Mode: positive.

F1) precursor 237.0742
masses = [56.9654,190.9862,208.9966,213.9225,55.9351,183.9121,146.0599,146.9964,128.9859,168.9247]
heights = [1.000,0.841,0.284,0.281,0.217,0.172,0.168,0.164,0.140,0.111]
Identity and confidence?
Ion formula C8H14KN4O2+; adduct and structure open. This ion alone may not settle the call. Some main peaks are unassigned, so the spectrum may be mixed. Retention time: 281 s.

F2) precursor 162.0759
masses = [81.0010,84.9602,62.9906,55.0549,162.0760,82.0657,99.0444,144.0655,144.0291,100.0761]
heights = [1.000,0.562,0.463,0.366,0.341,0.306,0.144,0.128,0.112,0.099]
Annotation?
Likely formula C6H11NO4 ([M+H]+, ion C6H12NO4+). Some main peaks are unassigned, so the spectrum may be mixed. Retention time: 277 s.

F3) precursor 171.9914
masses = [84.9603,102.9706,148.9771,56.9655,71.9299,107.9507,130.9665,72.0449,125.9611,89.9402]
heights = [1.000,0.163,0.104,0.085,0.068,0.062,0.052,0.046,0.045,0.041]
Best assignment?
Likely inorganic or metal-containing ion. Retention time: 242 s.

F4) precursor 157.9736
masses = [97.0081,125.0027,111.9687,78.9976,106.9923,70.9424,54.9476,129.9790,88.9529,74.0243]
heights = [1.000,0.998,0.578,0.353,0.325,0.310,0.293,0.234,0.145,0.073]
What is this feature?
Mass differences fit CO to 129.9790, CH2O2 to 111.9687. No confident formula. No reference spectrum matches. Retention time: 250 s.

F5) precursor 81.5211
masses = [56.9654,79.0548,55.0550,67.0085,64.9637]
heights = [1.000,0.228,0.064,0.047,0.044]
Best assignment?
No confident formula. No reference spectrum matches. Retention time: 238 s.

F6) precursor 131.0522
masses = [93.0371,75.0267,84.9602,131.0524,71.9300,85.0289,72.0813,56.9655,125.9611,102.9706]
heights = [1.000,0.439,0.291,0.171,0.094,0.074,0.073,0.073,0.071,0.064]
annotation = ["C3H9OS+ (loss of C3H2)","C3H7S+ (loss of C3H4O)","","C6H11OS+ (precursor)","","","","","",""]
Identity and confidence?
Ion formula C6H11OS+; adduct and structure open. This scan alone may not settle the call. Retention time: 260 s.

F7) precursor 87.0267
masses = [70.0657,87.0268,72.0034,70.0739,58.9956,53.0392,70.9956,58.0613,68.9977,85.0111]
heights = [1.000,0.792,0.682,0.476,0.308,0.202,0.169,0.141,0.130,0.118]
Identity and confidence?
Mass differences fit C2H4 to 58.9956, H2S to 53.0392. Small ions: 53.0392 C4H5+. No confident formula. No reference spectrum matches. Retention time: 271 s.

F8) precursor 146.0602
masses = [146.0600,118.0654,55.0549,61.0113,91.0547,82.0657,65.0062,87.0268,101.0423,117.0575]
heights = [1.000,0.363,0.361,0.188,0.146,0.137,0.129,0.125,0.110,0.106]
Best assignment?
Best ion formula, uncertain: C9H8NO+. Retention time: 279 s.

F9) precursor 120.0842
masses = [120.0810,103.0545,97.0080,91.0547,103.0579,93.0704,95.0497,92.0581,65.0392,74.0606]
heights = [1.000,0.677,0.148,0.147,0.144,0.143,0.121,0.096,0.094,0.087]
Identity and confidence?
Mass differences fit NH3 to 103.0579. No confident formula. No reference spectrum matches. Retention time: 286 s.

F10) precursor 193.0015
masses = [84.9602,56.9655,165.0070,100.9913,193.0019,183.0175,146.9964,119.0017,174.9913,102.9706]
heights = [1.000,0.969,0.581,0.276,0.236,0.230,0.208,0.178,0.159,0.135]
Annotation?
Reads as calcium adduct ion (CaC4H9O6+). Retention time: 226 s.

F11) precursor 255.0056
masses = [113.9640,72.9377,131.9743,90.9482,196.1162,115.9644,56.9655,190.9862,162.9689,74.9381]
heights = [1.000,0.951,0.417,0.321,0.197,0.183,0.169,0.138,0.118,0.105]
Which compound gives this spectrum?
Likely inorganic or metal-containing ion. Retention time: 279 s.

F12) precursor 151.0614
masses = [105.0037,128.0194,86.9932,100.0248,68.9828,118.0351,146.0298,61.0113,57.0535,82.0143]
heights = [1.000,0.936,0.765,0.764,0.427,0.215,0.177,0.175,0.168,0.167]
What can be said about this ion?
Best ion formula, uncertain: C5H12NO2S+. What was isolated is the M+1 isotope of that ion. Retention time: 228 s.

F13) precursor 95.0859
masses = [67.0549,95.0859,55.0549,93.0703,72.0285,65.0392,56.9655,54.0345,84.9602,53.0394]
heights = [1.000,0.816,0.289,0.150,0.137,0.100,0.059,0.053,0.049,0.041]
annotation = ["C5H7+ (loss of C2H4)","C7H11+ (precursor)","C4H7+ (loss of C3H4)","","","C5H5+ (loss of C2H6)","","","","C4H5+ (loss of C3H6)"]
Best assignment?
Best ion formula, uncertain: C7H11+. Retention time: 253 s.

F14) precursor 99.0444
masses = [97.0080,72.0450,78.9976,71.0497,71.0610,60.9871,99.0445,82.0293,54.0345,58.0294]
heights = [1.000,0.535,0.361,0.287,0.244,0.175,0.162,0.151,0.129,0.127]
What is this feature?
Mass differences fit CO to 71.0497. Small ions: 71.0497 C4H7O+, 58.0294 C2H4NO+, 54.0345 C3H4N+. No confident formula. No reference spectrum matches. Retention time: 232 s.

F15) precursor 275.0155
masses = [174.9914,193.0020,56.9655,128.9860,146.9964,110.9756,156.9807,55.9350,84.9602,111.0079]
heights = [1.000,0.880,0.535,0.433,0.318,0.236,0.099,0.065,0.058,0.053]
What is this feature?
Reads as calcium adduct ion (CaC4H13NO10+). Retention time: 273 s.

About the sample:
Organism or sample type: Arabidopsis thaliana
Acquired on: Q Exactive
Preparation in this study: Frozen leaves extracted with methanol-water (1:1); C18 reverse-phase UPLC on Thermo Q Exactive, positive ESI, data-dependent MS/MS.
Time: 6 h after wounding
Extract: methanol-water (1:1)
Setting: ambient light
Material: leaves
Treatment: wounding
Genotype: wild type (Col)
Method: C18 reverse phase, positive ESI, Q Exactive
Study: Athaliana WT mutant 0-6h positive mode
